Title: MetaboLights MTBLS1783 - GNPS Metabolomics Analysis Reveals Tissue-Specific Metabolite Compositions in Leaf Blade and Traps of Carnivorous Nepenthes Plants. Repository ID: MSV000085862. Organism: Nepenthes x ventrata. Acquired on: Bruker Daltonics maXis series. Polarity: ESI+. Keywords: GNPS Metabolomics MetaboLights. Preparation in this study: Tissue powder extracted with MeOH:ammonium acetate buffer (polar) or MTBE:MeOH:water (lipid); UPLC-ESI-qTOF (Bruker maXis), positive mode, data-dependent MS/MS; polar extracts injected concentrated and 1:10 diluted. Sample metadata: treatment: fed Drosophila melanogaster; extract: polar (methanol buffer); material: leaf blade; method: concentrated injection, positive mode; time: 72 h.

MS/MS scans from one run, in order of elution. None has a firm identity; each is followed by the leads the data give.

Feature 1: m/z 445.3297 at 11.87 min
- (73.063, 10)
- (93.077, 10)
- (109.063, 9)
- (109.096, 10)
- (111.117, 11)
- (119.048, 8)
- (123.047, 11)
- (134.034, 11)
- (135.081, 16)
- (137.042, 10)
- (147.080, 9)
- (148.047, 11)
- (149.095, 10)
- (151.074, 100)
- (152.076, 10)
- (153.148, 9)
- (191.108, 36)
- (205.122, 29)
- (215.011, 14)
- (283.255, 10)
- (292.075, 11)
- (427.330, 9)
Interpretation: Tentative composition C28H45O4+.
Peak assignments: 111.117 C8H15+ | 135.081 C9H11O+ | 147.080 C10H11O+ | 151.074 C9H11O2+ | 205.122 C13H17O2+

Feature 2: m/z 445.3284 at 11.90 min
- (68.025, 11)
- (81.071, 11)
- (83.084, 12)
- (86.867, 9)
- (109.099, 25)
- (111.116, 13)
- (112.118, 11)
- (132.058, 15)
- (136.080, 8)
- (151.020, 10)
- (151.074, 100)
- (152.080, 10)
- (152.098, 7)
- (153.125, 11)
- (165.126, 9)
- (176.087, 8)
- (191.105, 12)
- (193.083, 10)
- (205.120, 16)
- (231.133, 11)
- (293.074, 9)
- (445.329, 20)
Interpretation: Composition C28H45O4+; not identified further. This scan alone may not settle the call.

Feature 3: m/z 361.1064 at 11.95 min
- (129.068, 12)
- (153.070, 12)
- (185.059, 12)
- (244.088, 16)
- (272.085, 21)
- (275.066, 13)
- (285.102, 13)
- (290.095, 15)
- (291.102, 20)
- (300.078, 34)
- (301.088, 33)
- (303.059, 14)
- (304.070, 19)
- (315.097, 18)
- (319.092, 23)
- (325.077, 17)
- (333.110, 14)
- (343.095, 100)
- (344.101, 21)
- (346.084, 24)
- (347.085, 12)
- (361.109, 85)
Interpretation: Composition C22H17O5+; not identified further.

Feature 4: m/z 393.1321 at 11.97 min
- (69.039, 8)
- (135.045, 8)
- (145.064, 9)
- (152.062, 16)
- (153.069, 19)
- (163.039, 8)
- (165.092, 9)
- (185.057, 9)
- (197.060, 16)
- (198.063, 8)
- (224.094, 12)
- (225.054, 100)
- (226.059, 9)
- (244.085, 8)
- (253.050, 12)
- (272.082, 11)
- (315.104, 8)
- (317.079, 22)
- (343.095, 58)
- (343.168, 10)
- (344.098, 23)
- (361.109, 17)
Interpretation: Tentative composition C23H21O6+.
Peak assignments: 145.064 C10H9O+ | 152.062 C12H8+• | 153.069 C12H9+ | 163.039 C9H7O3+ | 197.060 C13H9O2+ | 225.054 C14H9O3+ | 253.050 C15H9O4+ | 272.082 C19H12O2+• | 317.079 C20H13O4+ loss of C3H8O2 | 343.095 C22H15O4+ loss of CH6O2

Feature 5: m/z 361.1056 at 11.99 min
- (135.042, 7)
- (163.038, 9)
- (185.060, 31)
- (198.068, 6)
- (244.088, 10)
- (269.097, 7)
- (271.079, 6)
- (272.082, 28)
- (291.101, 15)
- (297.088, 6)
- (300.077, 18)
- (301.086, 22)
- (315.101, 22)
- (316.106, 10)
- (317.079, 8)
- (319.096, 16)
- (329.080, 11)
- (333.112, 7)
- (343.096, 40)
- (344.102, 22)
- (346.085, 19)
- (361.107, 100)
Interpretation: Likely formula C22H16O5 ([M+H]+, ion C22H17O5+).
Peak assignments: 163.038 C9H7O3+ | 185.060 C12H9O2+ | 198.068 C13H10O2+• | 244.088 C18H12O+• | 269.097 C20H13O+ loss of C2H4O4 | 272.082 C19H12O2+• | 291.101 C19H15O3+ loss of C3H2O2 | 300.077 C20H12O3+• | 301.086 C20H13O3+ loss of C2H4O2 | 315.101 C21H15O3+ loss of CH2O2 | 317.079 C20H13O4+ loss of C2H4O | 319.096 C20H15O4+ loss of C2H2O | 329.080 C21H13O4+ loss of CH4O | 333.112 C21H17O4+ loss of CO | 343.096 C22H15O4+ loss of H2O | 344.102 C22H16O4+• | 346.085 C21H14O5+• | 361.107 C22H17O5+ precursor

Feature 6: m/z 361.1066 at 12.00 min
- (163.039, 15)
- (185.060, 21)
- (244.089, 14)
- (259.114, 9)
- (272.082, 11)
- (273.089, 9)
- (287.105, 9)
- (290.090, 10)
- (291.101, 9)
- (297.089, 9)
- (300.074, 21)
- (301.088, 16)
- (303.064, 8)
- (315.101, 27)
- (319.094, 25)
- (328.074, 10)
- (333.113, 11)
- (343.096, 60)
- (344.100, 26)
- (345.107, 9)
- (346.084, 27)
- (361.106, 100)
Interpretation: Composition C22H17O5+; not identified further. This scan alone may not settle the call.
Peak assignments: 163.039 C9H7O3+ | 185.060 C12H9O2+ | 244.089 C18H12O+• | 272.082 C19H12O2+• | 287.105 C20H15O2+ loss of C2H2O3 | 291.101 C19H15O3+ loss of C3H2O2 | 297.089 C21H13O2+ loss of CH2O2 + H2O | 303.064 C19H11O4+ loss of C3H6O | 315.101 C21H15O3+ loss of CH2O2 | 319.094 C20H15O4+ loss of C2H2O | 328.074 C21H12O4+• | 333.113 C21H17O4+ loss of CO | 343.096 C22H15O4+ loss of H2O | 346.084 C21H14O5+• | 361.106 C22H17O5+ precursor

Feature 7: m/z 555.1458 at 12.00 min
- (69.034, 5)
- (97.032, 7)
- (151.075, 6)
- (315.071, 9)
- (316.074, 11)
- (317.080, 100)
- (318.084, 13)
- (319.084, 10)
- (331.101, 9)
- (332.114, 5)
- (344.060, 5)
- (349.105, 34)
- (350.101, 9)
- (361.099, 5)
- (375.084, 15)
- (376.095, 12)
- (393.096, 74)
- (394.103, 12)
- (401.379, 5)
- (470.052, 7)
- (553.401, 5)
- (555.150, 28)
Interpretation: Neutral losses: C6H10O5 to 393.096, C6H12O6 to 375.084. Small ions: 69.034 C4H5O+.

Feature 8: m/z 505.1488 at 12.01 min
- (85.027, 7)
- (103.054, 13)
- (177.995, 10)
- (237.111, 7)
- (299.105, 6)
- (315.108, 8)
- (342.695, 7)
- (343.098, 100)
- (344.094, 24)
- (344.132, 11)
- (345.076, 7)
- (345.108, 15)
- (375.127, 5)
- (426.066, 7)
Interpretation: Neutral losses: C6H10O5 to 343.098. Small ions: 103.054 C8H7+, 85.027 C4H5O2+.

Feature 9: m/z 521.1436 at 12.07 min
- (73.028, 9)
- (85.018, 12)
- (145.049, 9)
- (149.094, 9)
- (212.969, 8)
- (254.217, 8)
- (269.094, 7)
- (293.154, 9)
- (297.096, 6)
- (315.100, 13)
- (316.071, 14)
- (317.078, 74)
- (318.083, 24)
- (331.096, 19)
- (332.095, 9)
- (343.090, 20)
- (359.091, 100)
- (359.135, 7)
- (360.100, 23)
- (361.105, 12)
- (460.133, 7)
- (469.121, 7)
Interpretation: Neutral losses: C6H10O5 to 359.091. Small ions: 73.028 C3H5O2+.

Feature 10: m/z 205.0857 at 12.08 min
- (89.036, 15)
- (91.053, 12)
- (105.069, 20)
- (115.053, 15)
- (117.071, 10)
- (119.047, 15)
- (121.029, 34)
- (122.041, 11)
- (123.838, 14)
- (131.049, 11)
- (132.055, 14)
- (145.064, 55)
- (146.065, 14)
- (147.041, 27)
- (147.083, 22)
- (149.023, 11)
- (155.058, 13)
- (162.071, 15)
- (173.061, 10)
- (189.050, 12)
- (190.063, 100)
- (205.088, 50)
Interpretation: Composition C12H13O3+; not identified further. This scan alone may not settle the call.
Peak assignments: 115.053 C9H7+ loss of C3H6O3 | 121.029 C7H5O2+ loss of C5H8O | 131.049 C9H7O+ loss of C3H6O2 | 145.064 C10H9O+ loss of C2H4O2 | 149.023 C8H5O3+ loss of C4H8 | 190.063 C11H10O3+•

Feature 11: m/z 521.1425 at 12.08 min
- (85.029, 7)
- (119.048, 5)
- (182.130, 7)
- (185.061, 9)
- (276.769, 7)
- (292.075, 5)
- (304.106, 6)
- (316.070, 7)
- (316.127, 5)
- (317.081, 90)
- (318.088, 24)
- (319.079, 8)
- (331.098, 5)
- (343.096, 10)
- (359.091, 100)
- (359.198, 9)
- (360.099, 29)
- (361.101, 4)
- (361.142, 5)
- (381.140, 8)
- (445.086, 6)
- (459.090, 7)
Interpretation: Neutral losses: C6H10O5 to 359.091. Small ions: 85.029 C4H5O2+.

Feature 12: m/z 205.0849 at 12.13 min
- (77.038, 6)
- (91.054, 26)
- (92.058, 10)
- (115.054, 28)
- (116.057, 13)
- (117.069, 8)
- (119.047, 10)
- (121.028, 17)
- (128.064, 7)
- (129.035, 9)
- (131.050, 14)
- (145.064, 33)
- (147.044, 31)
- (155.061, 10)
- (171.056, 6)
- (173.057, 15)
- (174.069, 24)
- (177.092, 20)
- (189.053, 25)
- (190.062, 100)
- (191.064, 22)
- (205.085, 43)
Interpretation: Composition C12H13O3+; not identified further. This scan alone may not settle the call.
Peak assignments: 77.038 C6H5+ | 91.054 C7H7+ | 115.054 C9H7+ loss of C3H6O3 | 117.069 C9H9+ loss of C3H4O3 | 121.028 C7H5O2+ loss of C5H8O | 131.050 C9H7O+ loss of C3H6O2 | 145.064 C10H9O+ loss of C2H4O2 | 147.044 C9H7O2+ loss of C3H6O | 190.062 C11H10O3+• | 205.085 C12H13O3+ precursor

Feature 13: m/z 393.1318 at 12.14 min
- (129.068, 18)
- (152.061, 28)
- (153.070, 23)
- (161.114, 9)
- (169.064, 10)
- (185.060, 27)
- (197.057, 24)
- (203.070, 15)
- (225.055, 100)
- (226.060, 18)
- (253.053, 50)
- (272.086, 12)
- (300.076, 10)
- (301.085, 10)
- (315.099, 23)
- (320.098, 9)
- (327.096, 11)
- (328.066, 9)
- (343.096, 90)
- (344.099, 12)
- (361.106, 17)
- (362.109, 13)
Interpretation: Tentative composition C23H21O6+.
Peak assignments: 152.061 C12H8+• | 153.070 C12H9+ | 169.064 C12H9O+ | 185.060 C12H9O2+ | 203.070 C12H11O3+ | 225.055 C14H9O3+ | 300.076 C20H12O3+• | 301.085 C20H13O3+ loss of C3H8O3 | 315.099 C21H15O3+ loss of C2H6O3 | 343.096 C22H15O4+ loss of CH6O2 | 361.106 C22H17O5+ loss of CH4O

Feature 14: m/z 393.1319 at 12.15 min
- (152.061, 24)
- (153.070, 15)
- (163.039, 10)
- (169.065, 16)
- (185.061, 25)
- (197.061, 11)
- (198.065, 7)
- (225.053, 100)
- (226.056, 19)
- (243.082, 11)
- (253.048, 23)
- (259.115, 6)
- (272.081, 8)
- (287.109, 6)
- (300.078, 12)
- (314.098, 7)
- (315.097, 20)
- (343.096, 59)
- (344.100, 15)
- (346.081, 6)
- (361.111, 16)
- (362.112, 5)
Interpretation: Tentative composition C23H21O6+.
Peak assignments: 152.061 C12H8+• | 153.070 C12H9+ | 163.039 C9H7O3+ | 169.065 C12H9O+ | 225.053 C14H9O3+ | 253.048 C15H9O4+ | 300.078 C20H12O3+• | 343.096 C22H15O4+ loss of CH6O2

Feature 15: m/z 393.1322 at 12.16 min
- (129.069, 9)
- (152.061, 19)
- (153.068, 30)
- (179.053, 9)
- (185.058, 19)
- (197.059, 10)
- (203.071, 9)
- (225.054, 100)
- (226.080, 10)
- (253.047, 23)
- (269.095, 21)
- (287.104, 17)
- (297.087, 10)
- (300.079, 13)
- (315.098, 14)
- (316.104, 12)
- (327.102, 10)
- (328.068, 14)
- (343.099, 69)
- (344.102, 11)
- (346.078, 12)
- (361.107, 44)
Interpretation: Composition C23H21O6+; not identified further. This scan alone may not settle the call.
